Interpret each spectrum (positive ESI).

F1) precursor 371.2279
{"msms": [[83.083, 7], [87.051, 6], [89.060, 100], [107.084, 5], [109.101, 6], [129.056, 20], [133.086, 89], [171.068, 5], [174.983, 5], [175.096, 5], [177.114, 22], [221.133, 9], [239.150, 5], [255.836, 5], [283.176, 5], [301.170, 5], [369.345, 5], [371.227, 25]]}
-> Ion formula probably C16H35O9+. RT 74 s.
Peaks:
- 89.060 C4H9O2+
- 109.101 C8H13+
- 133.086 C6H13O3+
- 175.096 C8H15O4+
- 239.150 C10H23O6+
- 283.176 C12H27O7+ (C4H8O2 lost)
- 371.227 C16H35O9+ precursor

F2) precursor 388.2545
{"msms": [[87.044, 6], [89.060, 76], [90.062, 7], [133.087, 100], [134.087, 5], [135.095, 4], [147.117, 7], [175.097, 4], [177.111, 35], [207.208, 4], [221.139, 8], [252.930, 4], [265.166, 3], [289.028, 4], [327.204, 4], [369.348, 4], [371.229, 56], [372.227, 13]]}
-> Likely Octaethylene glycol, OCCOCCOCCOCCOCCOCCOCCOCCO (C16H34O9, [M+NH4]+). Class: Organooxygen compounds. RT 80 s.
Structure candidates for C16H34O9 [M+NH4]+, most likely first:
- Octaethylene glycol, OCCOCCOCCOCCOCCOCCOCCOCCO 0.88
- not listed 0.12
Peaks:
- 87.044 C4H7O2+
- 89.060 C4H9O2+
- 133.087 C6H13O3+
- 147.117 C11H15+
- 177.111 C8H17O4+
- 371.229 C16H35O9+ (NH3 lost)

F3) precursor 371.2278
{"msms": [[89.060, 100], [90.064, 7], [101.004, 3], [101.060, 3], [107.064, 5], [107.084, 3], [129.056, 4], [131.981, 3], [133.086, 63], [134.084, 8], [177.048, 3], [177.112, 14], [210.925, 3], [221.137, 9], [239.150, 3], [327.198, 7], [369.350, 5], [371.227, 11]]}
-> Likely Octaethylene glycol, OCCOCCOCCOCCOCCOCCOCCOCCO (C16H34O9, [M+H]+). Class: Organooxygen compounds. RT 81 s.
Structure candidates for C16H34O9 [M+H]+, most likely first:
- Octaethylene glycol, OCCOCCOCCOCCOCCOCCOCCOCCO 0.87
- not listed 0.13
Peaks:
- 89.060 C4H9O2+
- 133.086 C6H13O3+
- 177.112 C8H17O4+
- 221.137 C10H21O5+
- 371.227 C16H35O9+ precursor

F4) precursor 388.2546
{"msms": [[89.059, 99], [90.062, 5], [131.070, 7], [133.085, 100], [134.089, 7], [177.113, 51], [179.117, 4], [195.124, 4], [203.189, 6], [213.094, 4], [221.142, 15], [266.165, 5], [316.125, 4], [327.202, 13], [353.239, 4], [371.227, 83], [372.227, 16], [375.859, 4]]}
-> Likely Octaethylene glycol, OCCOCCOCCOCCOCCOCCOCCOCCO (C16H34O9, [M+NH4]+). Class: Organooxygen compounds. RT 81 s.
Structure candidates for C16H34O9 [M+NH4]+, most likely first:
- Octaethylene glycol, OCCOCCOCCOCCOCCOCCOCCOCCO 0.88
- not listed 0.12
Peaks:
- 89.059 C4H9O2+
- 131.070 C6H11O3+
- 133.085 C6H13O3+
- 177.113 C8H17O4+
- 327.202 C14H31O8+ (C2H7NO lost)
- 371.227 C16H35O9+ (NH3 lost)

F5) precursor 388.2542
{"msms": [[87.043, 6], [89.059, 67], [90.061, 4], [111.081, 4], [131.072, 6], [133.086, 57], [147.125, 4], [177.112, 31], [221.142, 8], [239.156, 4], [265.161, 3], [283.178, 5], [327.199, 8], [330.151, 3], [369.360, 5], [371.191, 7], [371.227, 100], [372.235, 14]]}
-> Likely Octaethylene glycol, OCCOCCOCCOCCOCCOCCOCCOCCO (C16H34O9, [M+NH4]+). Class: Organooxygen compounds. RT 82 s.
Structure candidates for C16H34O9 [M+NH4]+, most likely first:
- Octaethylene glycol, OCCOCCOCCOCCOCCOCCOCCOCCO 0.89
- not listed 0.11
Peaks:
- 87.043 C4H7O2+
- 89.059 C4H9O2+
- 133.086 C6H13O3+
- 177.112 C8H17O4+
- 371.227 C16H35O9+ (NH3 lost)

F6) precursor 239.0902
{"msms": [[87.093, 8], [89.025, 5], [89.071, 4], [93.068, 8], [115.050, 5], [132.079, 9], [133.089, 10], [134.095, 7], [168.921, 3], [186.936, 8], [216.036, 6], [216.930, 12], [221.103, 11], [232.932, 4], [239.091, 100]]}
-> Fragments with one fitting formula: 115.050 C4H7N2O2+, 89.071 C3H9N2O+. RT 83 s.

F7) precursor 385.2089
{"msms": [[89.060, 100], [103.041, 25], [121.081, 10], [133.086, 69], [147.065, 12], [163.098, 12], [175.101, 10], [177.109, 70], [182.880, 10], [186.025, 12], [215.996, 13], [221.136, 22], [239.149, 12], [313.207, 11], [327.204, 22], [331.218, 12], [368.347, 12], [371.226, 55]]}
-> Fragments with one fitting formula: 163.098 C8H11N4+, 133.086 C6H13O3+, 89.060 C4H9O2+. Commonly read as 133.086 (polyethylene glycol unit), 89.060 (polyethylene glycol unit), though other structures fit. RT 84 s.

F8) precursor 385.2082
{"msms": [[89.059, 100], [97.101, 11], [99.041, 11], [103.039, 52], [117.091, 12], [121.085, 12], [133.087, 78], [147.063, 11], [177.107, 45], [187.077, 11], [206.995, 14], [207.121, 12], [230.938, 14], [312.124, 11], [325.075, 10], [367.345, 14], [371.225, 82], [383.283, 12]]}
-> Fragments with one fitting formula: 117.091 C6H13O2+, 103.039 C4H7O3+, 97.101 C7H13+. RT 85 s.

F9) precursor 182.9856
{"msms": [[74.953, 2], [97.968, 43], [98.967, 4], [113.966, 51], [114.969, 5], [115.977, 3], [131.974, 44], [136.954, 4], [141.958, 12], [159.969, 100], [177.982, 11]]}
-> Reads as inorganic or metal-containing ion. RT 85 s.

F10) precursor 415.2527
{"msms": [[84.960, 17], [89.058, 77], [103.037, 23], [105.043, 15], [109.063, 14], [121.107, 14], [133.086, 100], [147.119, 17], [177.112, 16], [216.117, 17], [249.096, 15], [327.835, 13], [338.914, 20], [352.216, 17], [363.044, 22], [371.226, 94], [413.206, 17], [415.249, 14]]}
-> Composition C18H39O10+; not identified further. This scan alone may not settle the call. Some main peaks are unassigned, so the spectrum may be mixed. RT 86 s.

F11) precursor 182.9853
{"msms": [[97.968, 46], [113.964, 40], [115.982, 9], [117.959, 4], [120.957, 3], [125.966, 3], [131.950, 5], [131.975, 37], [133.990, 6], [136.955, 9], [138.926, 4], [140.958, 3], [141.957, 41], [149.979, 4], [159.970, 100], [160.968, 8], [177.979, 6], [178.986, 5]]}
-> Reads as inorganic or metal-containing ion. RT 87 s.

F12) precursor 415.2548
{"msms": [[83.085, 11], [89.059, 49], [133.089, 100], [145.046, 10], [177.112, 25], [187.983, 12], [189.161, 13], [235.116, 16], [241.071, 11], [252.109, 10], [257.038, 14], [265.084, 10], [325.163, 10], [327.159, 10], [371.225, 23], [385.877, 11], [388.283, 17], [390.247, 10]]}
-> Ion formula probably C18H39O10+. Some main peaks are unassigned, so the spectrum may be mixed. RT 92 s.

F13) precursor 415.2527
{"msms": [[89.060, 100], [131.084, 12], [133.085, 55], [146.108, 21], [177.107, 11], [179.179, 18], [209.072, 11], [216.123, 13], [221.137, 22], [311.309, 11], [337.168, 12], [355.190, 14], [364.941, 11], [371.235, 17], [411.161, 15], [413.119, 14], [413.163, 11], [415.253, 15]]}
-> Composition C18H39O10+; not identified further. This scan alone may not settle the call. RT 94 s.

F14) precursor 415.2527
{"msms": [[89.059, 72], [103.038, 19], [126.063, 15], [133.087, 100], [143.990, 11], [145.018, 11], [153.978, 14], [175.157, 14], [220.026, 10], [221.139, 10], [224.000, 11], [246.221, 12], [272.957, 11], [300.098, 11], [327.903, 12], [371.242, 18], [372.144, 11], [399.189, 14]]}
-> Ion formula probably C18H39O10+. Some main peaks are unassigned, so the spectrum may be mixed. RT 97 s.

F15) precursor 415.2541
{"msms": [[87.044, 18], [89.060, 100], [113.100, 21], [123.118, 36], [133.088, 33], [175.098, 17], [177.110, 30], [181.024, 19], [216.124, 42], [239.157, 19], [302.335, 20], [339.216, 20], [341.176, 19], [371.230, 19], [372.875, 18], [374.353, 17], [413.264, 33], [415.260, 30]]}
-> Likely Nonaethylene glycol, OCCOCCOCCOCCOCCOCCOCCOCCOCCO (C18H38O10, [M+H]+). Some main peaks are unassigned, so the spectrum may be mixed. RT 100 s.

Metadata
Source: Homo sapiens
Mass spectrometer: maXis
Material: feces (swab extract)
Extract: 90% ethanol-water
Dataset: AMG Veg 500 09222016
